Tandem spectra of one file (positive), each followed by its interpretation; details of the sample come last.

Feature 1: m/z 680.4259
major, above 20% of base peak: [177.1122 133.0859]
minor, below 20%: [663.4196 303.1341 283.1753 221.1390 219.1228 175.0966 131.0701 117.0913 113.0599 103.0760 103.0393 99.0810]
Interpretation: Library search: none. No confident formula. By mass alone: 113.0599 C6H9O2+, 103.0760 C5H11O2+, 103.0393 C4H7O3+, 99.0810 C6H11O+. Retention 4.4 min.

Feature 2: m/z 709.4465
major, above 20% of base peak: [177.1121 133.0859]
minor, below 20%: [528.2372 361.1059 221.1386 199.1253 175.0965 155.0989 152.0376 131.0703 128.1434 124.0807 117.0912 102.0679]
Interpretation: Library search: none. No confident formula. By mass alone: 128.1434 C8H18N+, 117.0912 C6H13O2+. Retention 4.4 min.

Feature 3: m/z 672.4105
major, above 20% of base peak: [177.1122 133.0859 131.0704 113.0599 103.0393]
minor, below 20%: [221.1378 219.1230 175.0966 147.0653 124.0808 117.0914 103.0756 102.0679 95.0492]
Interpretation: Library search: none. Formula candidates: C31H63NO12P+ (score 0.31, explains 96%); C38H58NO9+ (score 0.26, explains 91%). By mass alone: 117.0914 C6H13O2+, 113.0599 C6H9O2+, 103.0756 C5H11O2+, 103.0393 C4H7O3+. Retention 4.4 min.

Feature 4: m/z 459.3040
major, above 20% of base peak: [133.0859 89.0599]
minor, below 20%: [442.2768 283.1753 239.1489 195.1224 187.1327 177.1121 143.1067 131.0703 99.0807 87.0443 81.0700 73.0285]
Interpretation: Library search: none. No confident formula. By mass alone: 99.0807 C6H11O+, 89.0599 C4H9O2+, 87.0443 C4H7O2+. Often a marker: 89.0599 (polyethylene glycol unit); isomers are possible. Retention 4.4 min.

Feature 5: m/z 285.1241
major, above 20% of base peak: [285.1235 [C16H17N2O3+ precursor] 257.1287 [C15H17N2O2+ (loss of CO)] 249.1487 243.1130 [C14H15N2O2+ (loss of C2H2O)] 203.1432 181.1222]
minor, below 20%: [267.1593 231.1384 221.1539 211.0964 139.0753 [C8H11O2+ (loss of C8H6N2O)] 123.0806 [C8H11O+ (loss of C8H6N2O2)] 121.1012 [C9H13+ (loss of C7H4N2O3)] 97.0652 [C6H9O+ (loss of C10H8N2O2)]]
Interpretation: The ion is C16H17N2O3+. A better scan would help confirm this. Estimated probability 0.96. Retention 4.4 min.

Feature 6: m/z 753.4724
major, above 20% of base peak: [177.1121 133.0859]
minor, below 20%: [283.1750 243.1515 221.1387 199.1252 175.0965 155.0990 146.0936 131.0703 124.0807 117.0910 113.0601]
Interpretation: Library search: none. Formula candidates: C41H70O10P+ (score 0.58, explains 95%). The first would be C41H69O10P as [M+H]+. Assuming C41H70O10P+: fragment formulas: 175.0965 C8H15O4+, 131.0703 C6H11O3+, 117.0910 C6H13O2+, 113.0601 C6H9O2+. Retention 4.4 min.

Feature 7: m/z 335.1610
major, above 20% of base peak: [303.1342 [C16H19N2O4+ (loss of CH4O)] 285.1236 [C16H17N2O3+ (loss of CH6O2)] 257.1285 [C15H17N2O2+ (loss of C2H6O3)]]
minor, below 20%: [259.1444 [C15H19N2O2+ (loss of C2H4O3)] 243.1132 [C14H15N2O2+ (loss of C3H8O3)] 229.1340 [C14H17N2O+ (loss of C3H6O4)] 125.0961 109.1014 107.0859 99.0444 97.0651 95.0858 [C7H11+] 85.0650 [C5H9O+] 81.0700]
Interpretation: C17H23N2O5+; most likely C17H22N2O5 as [M+H]+. No structure assigned. Estimated probability 0.87. Retention 4.4 min.

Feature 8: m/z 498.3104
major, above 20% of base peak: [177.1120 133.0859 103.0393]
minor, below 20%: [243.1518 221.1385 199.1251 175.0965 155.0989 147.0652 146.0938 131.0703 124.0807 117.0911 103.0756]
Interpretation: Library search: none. No confident formula. By mass alone: 103.0756 C5H11O2+, 103.0393 C4H7O3+. Retention 4.4 min.

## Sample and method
Study organism: Cyanobacteria
Acquired on: Q Exactive
Study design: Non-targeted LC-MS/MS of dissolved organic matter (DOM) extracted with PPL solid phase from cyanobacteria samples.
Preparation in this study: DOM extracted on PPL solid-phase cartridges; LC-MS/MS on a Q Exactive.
Extract: PPL solid phase extraction
Material: dissolved organic matter PPL extract
Title: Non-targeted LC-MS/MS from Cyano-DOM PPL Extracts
